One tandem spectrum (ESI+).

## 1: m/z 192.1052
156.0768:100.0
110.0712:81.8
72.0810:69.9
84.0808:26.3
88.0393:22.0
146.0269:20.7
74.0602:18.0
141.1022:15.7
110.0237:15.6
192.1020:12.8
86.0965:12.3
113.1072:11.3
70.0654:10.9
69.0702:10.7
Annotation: Tentative composition C8H18NO2S+. This spectrum alone may not be enough to confirm it. tR 0.3 min.

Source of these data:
Mass spectrometer: Q Exactive
Preparation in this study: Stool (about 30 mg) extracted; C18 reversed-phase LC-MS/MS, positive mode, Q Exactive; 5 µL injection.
Run type: pooled QC
Method: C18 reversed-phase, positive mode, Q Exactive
Title: SEED - Hyperbaric
Keywords: stool
